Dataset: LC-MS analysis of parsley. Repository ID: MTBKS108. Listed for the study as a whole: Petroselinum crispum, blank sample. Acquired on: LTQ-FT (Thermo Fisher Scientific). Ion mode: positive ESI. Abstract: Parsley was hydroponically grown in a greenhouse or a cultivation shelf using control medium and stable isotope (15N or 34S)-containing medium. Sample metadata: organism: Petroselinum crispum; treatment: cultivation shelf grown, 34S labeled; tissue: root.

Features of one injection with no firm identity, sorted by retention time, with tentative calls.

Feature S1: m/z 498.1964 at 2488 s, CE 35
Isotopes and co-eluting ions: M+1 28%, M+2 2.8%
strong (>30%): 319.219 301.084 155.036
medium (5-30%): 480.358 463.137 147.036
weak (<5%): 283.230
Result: Unknown.

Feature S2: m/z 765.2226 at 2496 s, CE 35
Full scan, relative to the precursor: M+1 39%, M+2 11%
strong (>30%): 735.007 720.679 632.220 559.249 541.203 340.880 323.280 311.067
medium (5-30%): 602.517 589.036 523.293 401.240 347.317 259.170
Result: Tentative composition C33H42NaO19+. A better scan would help confirm this. Much of the strong signal is not assigned to this ion.

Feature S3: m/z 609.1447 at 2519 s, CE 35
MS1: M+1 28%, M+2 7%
strong (>30%): 271.083 [C12H15O7+]
medium (5-30%): 433.175
Result: Tentative composition C27H29O16+. A better scan would help confirm this. Confidence 0.83.
Candidates for C27H28O16 [M+H]+, with the chance of each: O=C(O)C1OC(Oc2cc3oc(-c4ccccc4)cc(=O)c3c(O)c2OC2OC(CO)C(O)C(O)C2O)C(O)C(O)C1O 13% | Apigenin 7-glucuronosyl-glucoside, O=C(O)C1OC(OCC2OC(Oc3cc(O)c4c(=O)cc(-c5ccc(O)cc5)oc4c3)C(O)C(O)C2O)C(O)C(O)C1O 7% | O=C(OC1OC(CO)C(O)C(O)C1O)C1OC(Oc2cc(O)c3c(=O)cc(-c4ccc(O)cc4)oc3c2)C(O)C(O)C1O 3% | something else 77%

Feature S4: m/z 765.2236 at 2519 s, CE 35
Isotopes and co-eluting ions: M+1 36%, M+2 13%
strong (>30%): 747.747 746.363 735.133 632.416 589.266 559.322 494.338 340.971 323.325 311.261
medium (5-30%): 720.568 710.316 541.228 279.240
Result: Tentative composition C33H42NaO19+. A better scan would help confirm this. Much of the strong signal is not assigned to this ion.

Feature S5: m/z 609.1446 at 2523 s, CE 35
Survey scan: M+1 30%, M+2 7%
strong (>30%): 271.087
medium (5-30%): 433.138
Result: Tentative composition C27H29O16+. A better scan would help confirm this. Much of the strong signal is not assigned to this ion.

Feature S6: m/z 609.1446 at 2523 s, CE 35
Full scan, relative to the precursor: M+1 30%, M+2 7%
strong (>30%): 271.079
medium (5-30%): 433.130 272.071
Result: Tentative composition C27H29O16+. A better scan would help confirm this.

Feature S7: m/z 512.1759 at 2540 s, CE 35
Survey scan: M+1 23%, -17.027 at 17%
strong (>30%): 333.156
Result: Ranked ion formulas (unconfirmed): C19H36N3O7P2S+, score 0.36.

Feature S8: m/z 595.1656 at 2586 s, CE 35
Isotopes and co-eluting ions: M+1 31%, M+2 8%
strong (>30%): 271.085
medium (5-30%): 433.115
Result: Tentative composition C27H31O15+. A better scan would help confirm this. Much of the strong signal is not assigned to this ion.

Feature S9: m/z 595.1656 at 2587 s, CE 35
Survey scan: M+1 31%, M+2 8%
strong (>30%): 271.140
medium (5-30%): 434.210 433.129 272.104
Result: Tentative composition C27H31O15+.

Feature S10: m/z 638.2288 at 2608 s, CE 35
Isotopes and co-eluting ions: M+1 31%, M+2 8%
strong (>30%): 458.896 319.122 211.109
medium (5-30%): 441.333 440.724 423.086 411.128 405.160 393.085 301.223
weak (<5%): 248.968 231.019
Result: Tentative composition C26H40NO17+. A better scan would help confirm this. Much of the strong signal is not assigned to this ion.

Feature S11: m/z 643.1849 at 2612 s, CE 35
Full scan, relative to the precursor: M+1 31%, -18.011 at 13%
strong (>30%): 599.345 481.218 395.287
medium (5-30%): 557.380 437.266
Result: Tentative composition C26H36NaO17+. Another ion of the same compound would help confirm this. Much of the strong signal is not assigned to this ion.

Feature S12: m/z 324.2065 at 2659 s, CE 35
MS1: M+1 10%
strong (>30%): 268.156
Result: Ion formula C20H26N3O+; adduct and structure open. A better scan would help confirm this.

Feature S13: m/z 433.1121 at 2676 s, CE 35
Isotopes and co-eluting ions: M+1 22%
strong (>30%): 271.096 [C16H15O4+]
Result: Tentative composition C21H21O10+. A better scan would help confirm this. Confidence 0.79.

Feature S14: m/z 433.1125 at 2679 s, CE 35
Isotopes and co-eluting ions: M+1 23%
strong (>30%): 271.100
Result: Tentative composition C21H21O10+. A better scan would help confirm this.

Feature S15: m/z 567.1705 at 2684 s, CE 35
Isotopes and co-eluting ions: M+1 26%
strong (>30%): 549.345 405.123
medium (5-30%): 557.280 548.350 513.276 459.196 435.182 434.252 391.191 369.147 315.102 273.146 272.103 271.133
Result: Tentative composition C26H31O14+.
